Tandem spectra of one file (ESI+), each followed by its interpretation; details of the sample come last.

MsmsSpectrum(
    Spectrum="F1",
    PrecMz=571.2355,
    ions={195.0616: (21.09, "C8H12NaO4+"), 213.0733: (32.64, "C8H14NaO5+"), 281.1007: 26.78, 295.1180: 31.64, 299.1107: 21.01, 381.1501: (30.88, "C17H26NaO8+"), 385.1480: 33.98, 399.1606: 24.01, 467.1859: (34.40, "C21H32NaO10+"), 571.2355: (100.00, "precursor")}
)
Best ion formula, uncertain: C25H40NaO13+. Elutes at 314 s.
Structure candidates for C25H40O13 [M+Na]+, most likely first: 0.31 CCC(O)C(=O)OC(CC)C(=O)OC(CC)C(=O)OC(CC)C(=O)OC(CC)C(=O)OC(CC)C(=O)OC; 0.69 something else

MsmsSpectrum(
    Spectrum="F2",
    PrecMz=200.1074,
    ions={80.0496: (4.49, "C5H6N+"), 106.0654: (19.74, "C7H8N+ loss of C6H6O"), 107.0722: 12.93, 108.0446: (22.81, "C6H6NO+ loss of C7H8"), 108.0766: 3.36, 109.0526: 100.00, 110.0554: 13.05, 167.0752: 4.06, 185.0846: 8.03, 200.1063: (30.66, "precursor")}
)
Tentatively 3-(4-methylanilino)phenol, Cc1ccc(Nc2cccc(O)c2)cc1 or a related isomer (C13H13NO, [M+H]+). Elutes at 316 s.

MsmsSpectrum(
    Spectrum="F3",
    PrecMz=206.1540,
    ions={77.0409: 2.93, 79.0571: 6.63, 95.0847: 2.97, 103.0546: (21.13, "C8H7+"), 105.0700: (100.00, "C8H9+"), 106.0734: 20.21, 110.0836: 3.24, 122.0998: 3.20, 129.0796: 2.86, 131.0859: 3.01}
)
The ion is C13H20NO+. A better scan would help confirm this. Elutes at 319 s.

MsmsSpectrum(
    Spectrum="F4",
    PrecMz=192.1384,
    ions={91.0551: (94.34, "C7H7+"), 103.0559: (19.37, "C8H7+ loss of C4H11NO"), 105.0699: (39.94, "C8H9+ loss of C4H9NO"), 106.0758: 18.41, 107.0495: (35.25, "C7H7O+ loss of C5H11N"), 118.0642: (13.72, "C8H8N+ loss of C4H10O"), 119.0492: (100.00, "C8H7O+ loss of C4H11N"), 120.0525: 13.84, 135.0438: 29.37, 192.1371: (14.69, "precursor")}
)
[M+H]+ of C12H17NO; best candidate, uncertain: DEET, CCN(CC)C(=O)c1cccc(C)c1. Elutes at 321 s.
Structure candidates for C12H17NO [M+H]+, most likely first: 0.58 DEET, CCN(CC)C(=O)c1cccc(C)c1; 0.42 something else

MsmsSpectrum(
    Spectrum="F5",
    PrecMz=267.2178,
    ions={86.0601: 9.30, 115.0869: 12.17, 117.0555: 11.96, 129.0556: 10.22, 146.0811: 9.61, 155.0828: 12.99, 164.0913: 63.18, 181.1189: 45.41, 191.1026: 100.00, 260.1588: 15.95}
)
Fragments with one fitting formula: 115.0869 C5H11N2O+, 86.0601 C4H8NO+. Formula: undetermined. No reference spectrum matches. Elutes at 324 s.

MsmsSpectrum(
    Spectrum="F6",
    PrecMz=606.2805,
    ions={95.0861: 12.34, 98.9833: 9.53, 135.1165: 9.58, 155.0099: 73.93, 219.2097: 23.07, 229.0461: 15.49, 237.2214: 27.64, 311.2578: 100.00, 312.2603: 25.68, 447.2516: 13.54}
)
Fragments with one fitting formula: 95.0861 C7H11+. Formula: undetermined. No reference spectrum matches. Elutes at 327 s.

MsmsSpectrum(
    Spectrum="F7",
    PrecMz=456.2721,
    ions={98.9837: (10.82, "H4O4P+"), 117.0546: (100.00, "C5H9O3+"), 130.0663: (13.00, "C9H8N+"), 155.0120: 11.96, 216.0621: (9.87, "C5H15NO6P+"), 228.1408: (12.90, "C15H18NO+"), 263.0808: 24.29, 297.2405: (14.79, "C18H33O3+"), 315.2527: (48.49, "C18H35O4+"), 316.2556: 17.27}
)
Tentatively the lipid LPE 15:0;O (C20H42NO8P, [M+H]+). A better scan would help confirm this. Elutes at 329 s.

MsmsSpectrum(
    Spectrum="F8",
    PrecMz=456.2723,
    ions={98.9842: (38.75, "H4O4P+"), 117.0549: (70.12, "C5H9O3+"), 155.0105: (100.00, "C3H8O5P+"), 173.0206: (28.54, "C3H10O6P+"), 197.0205: (43.95, "C5H10O6P+"), 205.1933: (16.89, "C15H25+"), 223.2054: (15.54, "C15H27O+"), 297.2420: (26.54, "C18H33O3+"), 315.2537: (58.11, "C18H35O4+"), 377.2074: (26.42, "C18H34O6P+ loss of C2H9NO2")}
)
Tentatively the lipid LPE 15:0;O (C20H42NO8P, [M+H]+). Elutes at 332 s.

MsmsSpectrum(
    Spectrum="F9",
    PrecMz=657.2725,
    ions={281.0990: 20.50, 295.1156: 34.72, 367.1346: (23.43, "C16H24NaO8+"), 381.1519: 25.05, 467.1863: 22.56, 468.1981: 23.54, 616.1693: 43.92, 617.1766: 19.09, 655.2200: 22.45, 657.2746: (100.00, "precursor")}
)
Likely formula C29H46O15 ([M+Na]+, ion C29H46NaO15+). A better scan would help confirm this. Elutes at 337 s.
Structure candidates for C29H46O15 [M+Na]+, most likely first: 0.12 COC(=O)CC(C)OC(=O)CC(C)OC(=O)CC(C)OC(=O)CC(C)OC(=O)CC(C)OC(=O)CC(C)OC(=O)CC(C)O (in silico); 0.88 something else

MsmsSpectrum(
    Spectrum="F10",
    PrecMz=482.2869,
    ions={98.9855: (22.77, "H4O4P+"), 117.0550: (100.00, "C5H9O3+"), 118.0573: 17.82, 173.0193: (12.96, "C3H10O6P+"), 197.0232: 11.65, 306.1179: 14.27, 323.2580: (12.66, "C20H35O3+"), 324.1338: 19.82, 341.2682: (46.36, "C20H37O4+"), 342.2753: 11.34}
)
Tentatively the lipid PE 17:0 (C22H44NO8P, [M+H]+). A better scan would help confirm this. Elutes at 343 s.

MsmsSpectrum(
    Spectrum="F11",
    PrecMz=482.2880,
    ions={98.9841: (43.85, "H4O4P+"), 117.0553: (67.14, "C5H9O3+"), 155.0104: (100.00, "C3H8O5P+"), 173.0191: (26.44, "C3H10O6P+"), 197.0205: (42.75, "C5H10O6P+"), 249.2213: (15.99, "C17H29O+"), 310.2715: (15.00, "C19H36NO2+"), 323.2581: (21.26, "C20H35O3+"), 341.2675: (42.14, "C20H37O4+"), 403.2231: (16.19, "C20H36O6P+ loss of C2H9NO2")}
)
Tentatively the lipid PE 17:0 (C22H44NO8P, [M+H]+). Elutes at 346 s.

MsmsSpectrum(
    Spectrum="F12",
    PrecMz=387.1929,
    ions={101.0591: 3.20, 175.0155: (100.00, "C6H8O4P+"), 176.0167: 7.83, 181.0264: 3.57, 193.0275: 2.81, 227.0467: (6.86, "C10H12O4P+"), 231.0784: (14.75, "C10H16O4P+"), 275.0692: (11.46, "C11H16O6P+"), 331.1302: (32.28, "C15H24O6P+ loss of C4H8"), 332.1311: 6.52}
)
Best ion formula, uncertain: C19H32O6P+. Elutes at 348 s.
Structure candidates for C19H31O6P [M+H]+, most likely first: 0.18 CC(C)(C)c1ccc(OP2(=O)OCC(CO)(CO)CO2)c(C(C)(C)C)c1 (in silico); 0.82 something else

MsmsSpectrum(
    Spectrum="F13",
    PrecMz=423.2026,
    ions={167.0604: (12.30, "C11H7N2+"), 185.0718: (18.62, "C11H9N2O+"), 195.0559: (11.45, "C12H7N2O+"), 213.0658: (18.38, "C12H9N2O2+"), 224.0802: (5.91, "C13H10N3O+"), 254.2467: 12.38, 280.1452: (100.00, "C17H18N3O+"), 281.1469: 21.08, 285.2423: 70.56, 308.1384: (5.19, "C18H18N3O2+")}
)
Tentatively CC(C)CC(NC(=O)c1cc2c(cn1)[nH]c1ccccc12)C(=O)N1CCCC1C(=O)O or a related isomer (C23H26N4O4, [M+H]+). Class: Carboxylic acids and derivatives. Elutes at 349 s.
Structure candidates for C23H26N4O4 [M+H]+, most likely first: 0.63 CC(C)CC(NC(=O)c1cc2c(cn1)[nH]c1ccccc12)C(=O)N1CCCC1C(=O)O; 0.06 CCC(C)C(NC(=O)c1cc2c(cn1)[nH]c1ccccc12)C(=O)N1CCCC1C(=O)O; 0.31 something else

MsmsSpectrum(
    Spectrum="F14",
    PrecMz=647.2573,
    ions={176.9919: (22.51, "C3H7NaO5P+"), 256.9580: 20.48, 269.0389: 22.34, 299.2577: (75.20, "C18H35O3+"), 300.2589: 16.27, 330.9944: 40.36, 349.0063: 95.70, 437.1952: 26.66, 493.2514: 16.20, 647.2543: (100.00, "precursor")}
)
Likely formula C24H50O14P2 ([M+Na]+, ion C24H50NaO14P2+). Elutes at 352 s.
Structure candidates for C24H50O14P2 [M+Na]+, most likely first: 0.07 CCC(C)CCCCCCCCCCC(=O)OCC(O)COP(=O)(O)OCC(O)COP(=O)(O)OCC(O)CO (in silico); 0.03 CCCCCCCCCCCCCCC(=O)OCC(O)COP(=O)(O)OCC(O)COP(=O)(O)OCC(O)CO (in silico); 0.90 something else

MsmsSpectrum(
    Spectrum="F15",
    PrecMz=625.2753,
    ions={98.9844: 2.93, 155.0106: (17.29, "C3H8O5P+"), 173.0211: 2.53, 211.0362: 2.59, 229.0469: (4.44, "C6H14O7P+"), 234.9769: 3.01, 299.2585: (100.00, "C18H35O3+"), 300.2609: 17.30, 435.2494: 2.04, 622.0284: 3.40}
)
Likely formula C24H50O14P2 ([M+H]+, ion C24H51O14P2+). Elutes at 354 s.
Structure candidates for C24H50O14P2 [M+H]+, most likely first: 0.09 CCC(C)CCCCCCCCCCC(=O)OCC(O)COP(=O)(O)OCC(O)COP(=O)(O)OCC(O)CO (in silico); 0.05 CCCCCCCCCCCCCCC(=O)OCC(O)COP(=O)(O)OCC(O)COP(=O)(O)OCC(O)CO (in silico); 0.04 CC(C)CCCCCCCCCCCC(=O)OCC(O)COP(=O)(O)OCC(O)COP(=O)(O)OCC(O)CO (in silico); 0.82 something else

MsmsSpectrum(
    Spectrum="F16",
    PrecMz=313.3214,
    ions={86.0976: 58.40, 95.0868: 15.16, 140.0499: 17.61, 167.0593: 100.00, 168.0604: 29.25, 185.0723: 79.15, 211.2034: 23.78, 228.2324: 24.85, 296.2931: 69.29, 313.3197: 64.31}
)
Best ion formula, uncertain: C19H41N2O+. Elutes at 355 s.

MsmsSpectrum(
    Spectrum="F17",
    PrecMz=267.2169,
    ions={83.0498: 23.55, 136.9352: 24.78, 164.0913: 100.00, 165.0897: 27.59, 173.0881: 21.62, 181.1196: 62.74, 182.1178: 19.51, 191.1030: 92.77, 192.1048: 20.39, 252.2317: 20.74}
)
Formula: undetermined. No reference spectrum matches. Elutes at 362 s.

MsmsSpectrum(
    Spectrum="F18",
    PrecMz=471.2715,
    ions={95.0858: (7.30, "C7H11+"), 98.9831: (7.62, "H4O4P+"), 109.1021: (6.37, "C8H13+"), 123.1152: (6.49, "C9H15+"), 125.1337: 3.86, 133.0666: 3.61, 243.2334: (11.33, "C15H31O2+"), 297.2399: (6.32, "C18H33O3+"), 299.2574: (100.00, "C18H35O3+"), 300.2598: 24.50}
)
Probably LPG 15:0, C21H43O9P, as [M+H]+. Elutes at 368 s.

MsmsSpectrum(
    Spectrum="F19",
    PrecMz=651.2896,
    ions={155.0099: (27.37, "C3H8O5P+"), 173.0215: 6.04, 229.0473: 6.83, 234.9770: 9.62, 325.2729: (100.00, "C20H37O3+"), 326.2756: 29.42, 327.3371: 19.13, 328.3387: 4.86, 437.1908: 6.04, 461.2635: 4.96}
)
Best ion formula, uncertain: C26H53O14P2+. Elutes at 370 s.
Structure candidates for C26H52O14P2 [M+H]+, most likely first: 0.15 CCCCCCCC=CCCCCCCCC(=O)OCC(O)COP(=O)(O)OCC(O)COP(=O)(O)OCC(O)CO (in silico); 0.85 something else

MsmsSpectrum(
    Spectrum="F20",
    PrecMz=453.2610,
    ions={95.0851: (11.14, "C7H11+"), 98.9845: (16.13, "H4O4P+"), 155.0109: (56.69, "C3H8O5P+"), 282.2787: 100.00, 282.3261: 6.43, 283.2834: 25.98, 299.2572: (57.37, "C18H35O3+"), 300.2637: 7.93, 311.2544: 11.30, 313.2719: (7.02, "C19H37O3+")}
)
Best ion formula, uncertain: C21H42O8P+. Class: Glycerophospholipids. A better scan would help confirm this. Elutes at 374 s.

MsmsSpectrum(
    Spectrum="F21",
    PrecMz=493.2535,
    ions={176.9918: (44.29, "C3H7NaO5P+"), 195.0026: (100.00, "C3H9NaO6P+"), 269.0404: 18.29, 299.2571: (81.69, "C18H35O3+"), 300.2625: 15.84, 339.2476: 8.35, 401.2044: 23.82, 419.2148: 15.50, 475.2433: (16.96, "C21H41NaO8P+ loss of H2O"), 493.2541: (76.22, "precursor")}
)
Probably LPG 15:0, C21H43O9P, as [M+Na]+. Elutes at 375 s.

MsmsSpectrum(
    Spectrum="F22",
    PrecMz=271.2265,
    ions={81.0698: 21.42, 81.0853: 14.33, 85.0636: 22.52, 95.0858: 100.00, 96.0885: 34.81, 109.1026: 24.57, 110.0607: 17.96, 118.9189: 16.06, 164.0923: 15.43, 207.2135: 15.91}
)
Best ion formula, uncertain: C16H31O3+. Elutes at 381 s.

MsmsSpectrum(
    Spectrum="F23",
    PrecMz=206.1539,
    ions={47.9038: 4.58, 77.0404: (4.12, "C6H5+"), 79.0531: (11.25, "C6H7+"), 103.0550: (24.18, "C8H7+"), 105.0699: (100.00, "C8H9+"), 106.0728: 19.08, 147.0715: 4.29, 178.0785: 8.64, 179.0847: 3.88, 194.1334: 3.83}
)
The ion is C13H20NO+. A better scan would help confirm this. Elutes at 387 s.

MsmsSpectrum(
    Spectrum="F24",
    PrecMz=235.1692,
    ions={91.0527: (9.89, "C7H7+"), 105.0720: 15.25, 123.0443: (13.27, "C7H7O2+"), 131.0541: 8.97, 134.8934: 8.85, 135.0527: 8.73, 177.0263: 8.61, 179.1061: (90.23, "C11H15O2+ loss of C4H8"), 180.1123: 19.91, 235.1675: (100.00, "precursor")}
)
Likely formula C15H22O2 ([M+H]+, ion C15H23O2+). Elutes at 400 s.

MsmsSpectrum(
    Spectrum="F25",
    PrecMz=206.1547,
    ions={77.0424: 3.63, 79.0542: 3.67, 103.0550: (13.99, "C8H7+"), 104.0579: 7.21, 104.8604: 3.34, 105.0700: (100.00, "C8H9+"), 106.0741: 14.04, 107.0507: 3.44, 145.0993: 3.34, 149.0211: 4.06}
)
The ion is C13H20NO+. A better scan would help confirm this. Elutes at 453 s.

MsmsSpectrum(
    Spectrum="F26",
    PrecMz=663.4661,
    ions={91.0581: 2.47, 301.1362: 2.49, 303.2306: 3.23, 305.2425: 2.34, 325.2224: (2.76, "C15H33O7+"), 327.2284: 8.69, 349.2375: 4.96, 365.1392: (2.13, "C13H26NaO10+"), 375.2736: (2.73, "C20H39O6+"), 663.4664: (100.00, "precursor")}
)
Best ion formula, uncertain: C33H68NaO11+. This ion alone may not settle the call. Elutes at 454 s.

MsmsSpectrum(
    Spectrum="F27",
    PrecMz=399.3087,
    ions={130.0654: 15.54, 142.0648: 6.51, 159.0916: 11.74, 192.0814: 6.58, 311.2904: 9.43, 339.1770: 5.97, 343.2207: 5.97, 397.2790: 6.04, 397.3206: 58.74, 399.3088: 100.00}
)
Formula: undetermined. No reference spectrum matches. Elutes at 466 s.

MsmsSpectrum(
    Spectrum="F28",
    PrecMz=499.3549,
    ions={103.0569: 8.24, 116.0716: (76.46, "C5H10NO2+"), 117.0756: 13.54, 120.0813: (100.00, "C8H10N+"), 121.0856: 7.35, 160.0326: 7.42, 263.1431: (5.53, "C19H19O+"), 286.2108: 7.06, 356.2990: (7.01, "C24H38NO+"), 497.3333: 34.01}
)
Best ion formula, uncertain: C30H47N2O4+. Elutes at 477 s.

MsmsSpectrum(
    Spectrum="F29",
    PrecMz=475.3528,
    ions={138.0533: (28.37, "C7H8NO2+"), 139.0552: 2.02, 225.0702: 1.46, 227.0679: 1.34, 251.1374: 1.51, 360.2885: (2.08, "C23H38NO2+"), 361.2904: 1.10, 378.2982: (44.80, "C23H40NO3+ loss of C5H7NO"), 379.3024: 8.63, 475.3530: (100.00, "precursor")}
)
Best ion formula, uncertain: C28H47N2O4+. This ion alone may not settle the call. Elutes at 478 s.

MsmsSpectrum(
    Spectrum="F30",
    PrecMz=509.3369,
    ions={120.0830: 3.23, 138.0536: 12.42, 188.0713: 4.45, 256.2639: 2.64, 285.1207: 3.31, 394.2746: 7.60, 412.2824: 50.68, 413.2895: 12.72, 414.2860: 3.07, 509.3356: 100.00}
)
Formula candidates: C31H45N2O4+ (score 0.15, explains 76%). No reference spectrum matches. Elutes at 478 s.

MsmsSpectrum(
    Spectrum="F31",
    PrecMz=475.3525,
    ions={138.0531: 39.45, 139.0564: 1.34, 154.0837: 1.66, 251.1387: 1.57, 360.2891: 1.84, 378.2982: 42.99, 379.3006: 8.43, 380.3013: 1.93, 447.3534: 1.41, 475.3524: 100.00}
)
Best ion formula, uncertain: C28H47N2O4+. This ion alone may not settle the call. Elutes at 481 s.

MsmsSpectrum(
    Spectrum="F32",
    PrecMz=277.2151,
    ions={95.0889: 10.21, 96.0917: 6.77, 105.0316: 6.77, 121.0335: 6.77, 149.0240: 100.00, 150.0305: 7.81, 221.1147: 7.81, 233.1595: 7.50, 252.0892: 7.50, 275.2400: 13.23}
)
The ion is C16H30NaO2+. This ion alone may not settle the call. Some main peaks are unassigned, so the spectrum may be mixed. Elutes at 483 s.

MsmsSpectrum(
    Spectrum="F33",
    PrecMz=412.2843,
    ions={89.0606: 2.67, 114.1036: 2.73, 142.0626: (3.19, "C8H9NNa+"), 188.0684: (22.20, "C9H11NNaO2+"), 190.0677: 4.34, 223.1227: 4.10, 224.1192: 2.67, 252.1277: 6.41, 327.2279: (3.07, "C20H32NaO2+ loss of C4H7NO"), 412.2840: (100.00, "precursor")}
)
Tentatively Phe-C15:0, CCCCCCCCCCCCCCC(=O)NC(Cc1ccccc1)C(=O)O or a related isomer (C24H39NO3, [M+Na]+). Class: Carboxylic acids and derivatives. This ion alone may not settle the call. Elutes at 484 s.

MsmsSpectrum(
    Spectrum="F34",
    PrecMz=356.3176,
    ions={81.0725: 8.18, 86.0976: (76.22, "C5H12N+"), 87.0993: 7.97, 95.0864: (13.32, "C7H11+"), 109.1018: (9.54, "C8H13+"), 132.1025: (100.00, "C6H14NO2+"), 133.1070: 7.97, 144.9954: 6.57, 174.9935: 4.65, 354.4115: 5.66}
)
Likely formula C21H41NO3 ([M+H]+, ion C21H42NO3+). A better scan would help confirm this. Elutes at 485 s.
Structure candidates for C21H41NO3 [M+H]+, most likely first: 0.12 3-methyl-2-(pentadecanoylamino)pentanoic acid, CCCCCCCCCCCCCCC(=O)NC(C(=O)O)C(C)CC; 0.88 something else

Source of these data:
Source given for the study: environmental samples
Acquired on: maXis
Preparation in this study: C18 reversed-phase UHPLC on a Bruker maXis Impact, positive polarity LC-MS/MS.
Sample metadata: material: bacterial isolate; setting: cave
Data set: Cave Bacteria Metabolic Profiling
Tags: Cave Bacteria
Accession: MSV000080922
